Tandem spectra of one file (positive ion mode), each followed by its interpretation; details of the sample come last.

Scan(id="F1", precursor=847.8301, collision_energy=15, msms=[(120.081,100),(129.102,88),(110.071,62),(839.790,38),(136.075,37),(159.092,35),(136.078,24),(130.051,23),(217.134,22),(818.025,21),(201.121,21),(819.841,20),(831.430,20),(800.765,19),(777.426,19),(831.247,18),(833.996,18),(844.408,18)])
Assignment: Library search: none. Formula: undetermined. Fragments with one fitting formula: 159.092 C10H11N2+, 120.081 C8H10N+, 110.071 C5H8N3+. The spectrum may be mixed. RT 10.7 min.

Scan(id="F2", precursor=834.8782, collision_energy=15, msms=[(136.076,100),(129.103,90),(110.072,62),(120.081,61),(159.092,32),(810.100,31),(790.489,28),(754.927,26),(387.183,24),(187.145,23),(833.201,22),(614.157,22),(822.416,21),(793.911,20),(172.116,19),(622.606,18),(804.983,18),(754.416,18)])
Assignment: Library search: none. Formula: undetermined. Fragments with one fitting formula: 159.092 C10H11N2+, 136.076 C8H10NO+, 129.103 C6H13N2O+, 120.081 C8H10N+. The spectrum may be mixed. RT 10.7 min.

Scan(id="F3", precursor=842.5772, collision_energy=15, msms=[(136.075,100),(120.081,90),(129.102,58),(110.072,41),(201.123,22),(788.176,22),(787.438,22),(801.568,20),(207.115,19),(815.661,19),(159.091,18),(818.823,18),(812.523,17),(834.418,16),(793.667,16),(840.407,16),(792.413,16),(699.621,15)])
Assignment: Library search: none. Formula: undetermined. Fragments with one fitting formula: 159.091 C10H11N2+, 120.081 C8H10N+. The spectrum may be mixed. RT 10.8 min.

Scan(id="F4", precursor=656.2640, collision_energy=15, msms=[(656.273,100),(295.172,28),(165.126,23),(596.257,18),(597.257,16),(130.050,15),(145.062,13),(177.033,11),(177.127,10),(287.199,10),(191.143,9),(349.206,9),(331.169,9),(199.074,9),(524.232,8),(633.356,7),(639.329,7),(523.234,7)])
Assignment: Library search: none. Formula: undetermined. Fragments with one fitting formula: 130.050 C5H8NO3+. RT 11.0 min.

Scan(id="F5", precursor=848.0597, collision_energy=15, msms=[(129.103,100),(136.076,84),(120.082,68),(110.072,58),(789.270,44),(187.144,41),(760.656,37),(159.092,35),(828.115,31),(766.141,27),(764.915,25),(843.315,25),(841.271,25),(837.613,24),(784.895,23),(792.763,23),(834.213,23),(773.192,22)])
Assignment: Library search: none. Formula: undetermined. Fragments with one fitting formula: 136.076 C8H10NO+, 129.103 C6H13N2O+, 120.082 C8H10N+. The spectrum may be mixed. RT 11.0 min.

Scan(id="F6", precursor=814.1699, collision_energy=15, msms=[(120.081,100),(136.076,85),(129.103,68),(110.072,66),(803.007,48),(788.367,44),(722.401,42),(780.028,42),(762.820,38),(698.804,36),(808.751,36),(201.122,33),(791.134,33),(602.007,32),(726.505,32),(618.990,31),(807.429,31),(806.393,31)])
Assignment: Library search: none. Formula: undetermined. Fragments with one fitting formula: 129.103 C6H13N2O+, 120.081 C8H10N+. The spectrum may be mixed. RT 11.0 min.

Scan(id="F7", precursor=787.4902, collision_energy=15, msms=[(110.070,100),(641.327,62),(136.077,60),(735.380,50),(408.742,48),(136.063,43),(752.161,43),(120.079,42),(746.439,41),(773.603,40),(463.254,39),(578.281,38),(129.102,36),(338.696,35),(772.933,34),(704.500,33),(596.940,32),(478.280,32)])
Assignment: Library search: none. Formula: undetermined. The spectrum may be mixed. RT 11.0 min.

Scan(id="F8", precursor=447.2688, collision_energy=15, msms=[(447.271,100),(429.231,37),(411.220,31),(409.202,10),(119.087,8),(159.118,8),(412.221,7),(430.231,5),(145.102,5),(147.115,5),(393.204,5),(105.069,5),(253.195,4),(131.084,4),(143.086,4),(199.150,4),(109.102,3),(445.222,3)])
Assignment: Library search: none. Formula: undetermined. Fragments with one fitting formula: 159.118 C12H15+, 145.102 C11H13+, 143.086 C11H11+, 119.087 C9H11+, 109.102 C8H13+, 105.069 C8H9+. RT 11.2 min.

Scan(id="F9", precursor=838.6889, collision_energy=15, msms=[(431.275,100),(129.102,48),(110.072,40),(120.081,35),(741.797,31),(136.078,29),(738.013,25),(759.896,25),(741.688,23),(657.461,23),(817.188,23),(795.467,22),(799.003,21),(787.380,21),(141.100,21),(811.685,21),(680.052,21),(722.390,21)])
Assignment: Ion formula probably C53H92NO6+. Much of the strong signal is not assigned to this ion. The spectrum may be mixed. RT 11.3 min.

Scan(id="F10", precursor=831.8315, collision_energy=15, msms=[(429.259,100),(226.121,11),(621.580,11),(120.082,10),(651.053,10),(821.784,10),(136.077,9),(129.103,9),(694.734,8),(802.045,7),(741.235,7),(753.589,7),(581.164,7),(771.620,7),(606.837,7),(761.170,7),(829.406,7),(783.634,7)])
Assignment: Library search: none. Formula: undetermined. Fragments with one fitting formula: 136.077 C8H10NO+, 129.103 C6H13N2O+, 120.082 C8H10N+. The spectrum may be mixed. RT 11.3 min.

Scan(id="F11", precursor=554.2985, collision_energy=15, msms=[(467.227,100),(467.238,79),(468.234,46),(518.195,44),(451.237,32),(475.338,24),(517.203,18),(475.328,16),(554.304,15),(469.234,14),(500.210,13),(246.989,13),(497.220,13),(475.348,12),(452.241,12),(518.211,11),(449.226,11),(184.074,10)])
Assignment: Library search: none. Formula: undetermined. RT 11.5 min.

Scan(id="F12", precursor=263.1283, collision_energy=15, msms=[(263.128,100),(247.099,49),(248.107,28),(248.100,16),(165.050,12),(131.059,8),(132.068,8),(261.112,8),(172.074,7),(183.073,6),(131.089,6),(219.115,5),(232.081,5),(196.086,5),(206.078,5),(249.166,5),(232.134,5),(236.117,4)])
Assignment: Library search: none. Formula: undetermined. RT 11.7 min.

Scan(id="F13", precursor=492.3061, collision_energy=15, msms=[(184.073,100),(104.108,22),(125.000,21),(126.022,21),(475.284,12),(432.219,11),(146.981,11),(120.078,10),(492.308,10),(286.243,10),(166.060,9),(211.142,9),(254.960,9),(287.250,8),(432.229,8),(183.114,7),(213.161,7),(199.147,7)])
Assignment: Likely the lipid LPC 16:2 (C24H46NO7P, [M+H]+). RT 12.1 min.
Peaks:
  104.108: C5H14NO+
  125.000: C2H6O4P+
  183.114: C7H20O3P+
  184.073: C5H15NO4P+
  475.284: C24H44O7P+
  492.308: precursor

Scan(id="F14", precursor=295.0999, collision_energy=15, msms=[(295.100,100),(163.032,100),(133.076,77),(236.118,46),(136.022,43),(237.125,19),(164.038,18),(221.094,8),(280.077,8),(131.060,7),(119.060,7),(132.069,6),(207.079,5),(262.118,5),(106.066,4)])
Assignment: Ion formula probably C16H15N4S+. RT 12.2 min.
Peaks:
  106.066: C7H8N+
  119.060: C7H7N2+
  131.060: C8H7N2+
  133.076: C8H9N2+
  136.022: C7H6NS+
  163.032: C8H7N2S+
  236.118: C15H14N3+
  237.125: C15H15N3+•
  295.100: precursor

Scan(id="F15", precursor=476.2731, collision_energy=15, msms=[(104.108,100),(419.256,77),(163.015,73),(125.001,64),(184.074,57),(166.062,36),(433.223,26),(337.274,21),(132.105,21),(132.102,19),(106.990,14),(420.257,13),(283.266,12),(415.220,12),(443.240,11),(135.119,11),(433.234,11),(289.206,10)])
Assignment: A weak lead: LPC 13:0, C21H44NO7P, [M+Na]+. A better scan would help confirm this. RT 12.8 min.
Peaks:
  104.108: C5H14NO+
  106.990: C2H4O3P+
  132.102: C6H14NO2+
  289.206: C18H27NO2+•
  415.220: C19H37NaO6P+
  433.234: C19H39NaO7P+

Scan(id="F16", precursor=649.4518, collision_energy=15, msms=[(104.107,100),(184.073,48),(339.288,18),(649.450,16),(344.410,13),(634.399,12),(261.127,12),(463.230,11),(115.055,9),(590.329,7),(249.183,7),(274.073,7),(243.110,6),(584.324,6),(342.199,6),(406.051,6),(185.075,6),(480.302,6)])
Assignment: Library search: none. Formula: undetermined. Fragments with one fitting formula: 115.055 C9H7+, 104.107 C5H14NO+. RT 12.8 min.

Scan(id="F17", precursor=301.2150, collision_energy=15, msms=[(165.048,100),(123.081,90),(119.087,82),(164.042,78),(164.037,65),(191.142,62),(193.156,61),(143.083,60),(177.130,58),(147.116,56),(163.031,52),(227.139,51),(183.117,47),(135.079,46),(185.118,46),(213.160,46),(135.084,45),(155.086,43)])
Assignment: Ion formula probably C20H29O2+. Much of the strong signal is not assigned to this ion. RT 13.0 min.

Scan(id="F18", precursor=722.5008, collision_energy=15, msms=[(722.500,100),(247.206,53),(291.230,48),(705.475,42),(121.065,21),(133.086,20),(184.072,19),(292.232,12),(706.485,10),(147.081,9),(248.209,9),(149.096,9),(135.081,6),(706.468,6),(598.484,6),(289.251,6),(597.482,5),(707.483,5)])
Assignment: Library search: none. Formula: undetermined. Fragments with one fitting formula: 135.081 C9H11O+, 133.086 C6H13O3+, 121.065 C8H9O+. RT 13.2 min.

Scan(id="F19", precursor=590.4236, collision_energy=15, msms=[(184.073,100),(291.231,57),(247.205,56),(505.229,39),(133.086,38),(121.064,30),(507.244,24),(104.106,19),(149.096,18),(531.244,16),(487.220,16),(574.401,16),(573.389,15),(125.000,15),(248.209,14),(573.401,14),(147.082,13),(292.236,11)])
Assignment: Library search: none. Formula: undetermined. Precursor loses NH3 to 573.401. RT 13.2 min.

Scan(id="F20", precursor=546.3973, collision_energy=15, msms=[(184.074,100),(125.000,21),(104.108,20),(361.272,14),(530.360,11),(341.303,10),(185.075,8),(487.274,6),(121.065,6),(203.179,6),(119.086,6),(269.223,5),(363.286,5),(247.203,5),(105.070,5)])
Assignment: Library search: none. Formula: undetermined. Fragments with one fitting formula: 119.086 C9H11+, 104.108 C5H14NO+. RT 13.3 min.

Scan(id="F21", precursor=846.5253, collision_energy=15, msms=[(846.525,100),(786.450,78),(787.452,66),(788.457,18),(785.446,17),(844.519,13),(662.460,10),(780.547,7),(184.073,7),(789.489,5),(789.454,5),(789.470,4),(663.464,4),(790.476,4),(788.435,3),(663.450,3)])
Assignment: Ion formula probably C45H78NNaO10P+. This ion alone may not settle the call. RT 13.8 min.

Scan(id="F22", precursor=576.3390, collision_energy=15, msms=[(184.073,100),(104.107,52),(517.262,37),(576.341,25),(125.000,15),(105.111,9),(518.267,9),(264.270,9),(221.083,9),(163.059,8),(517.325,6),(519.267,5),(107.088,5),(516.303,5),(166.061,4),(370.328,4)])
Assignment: A weak lead: LPC 19:0, C27H56NO7P, [M+K]+. This ion alone may not settle the call. RT 13.8 min.
Peaks:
  104.107: C5H14NO+
  264.270: C18H34N+
  576.341: precursor

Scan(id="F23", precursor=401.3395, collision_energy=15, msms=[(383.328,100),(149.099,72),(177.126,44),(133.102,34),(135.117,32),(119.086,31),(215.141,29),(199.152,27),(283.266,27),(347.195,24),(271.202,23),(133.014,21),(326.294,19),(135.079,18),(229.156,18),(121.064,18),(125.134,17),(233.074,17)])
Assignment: Ion formula probably C27H45O2+. The call may need more than this one scan. Much of the strong signal is not assigned to this ion. RT 14.8 min.

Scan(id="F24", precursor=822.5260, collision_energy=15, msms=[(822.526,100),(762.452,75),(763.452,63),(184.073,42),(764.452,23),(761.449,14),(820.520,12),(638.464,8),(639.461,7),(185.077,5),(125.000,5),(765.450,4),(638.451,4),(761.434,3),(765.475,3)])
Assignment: Ion formula probably C45H77NO10P+. The call may need more than this one scan. RT 15.0 min.
Peaks:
  125.000: C2H6O4P+
  184.073: C5H15NO4P+
  762.452: C42H67O10P+•
  763.452: C42H68O10P+
  764.452: C41H67NO10P+
  822.526: precursor

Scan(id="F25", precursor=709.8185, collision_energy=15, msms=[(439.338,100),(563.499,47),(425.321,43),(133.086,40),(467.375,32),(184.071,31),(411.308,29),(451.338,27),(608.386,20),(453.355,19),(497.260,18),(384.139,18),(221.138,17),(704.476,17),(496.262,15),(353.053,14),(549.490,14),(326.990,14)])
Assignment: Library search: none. Formula: undetermined. The spectrum may be mixed. RT 15.1 min.

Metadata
Acquired on: Waters SYNAPT G2-S
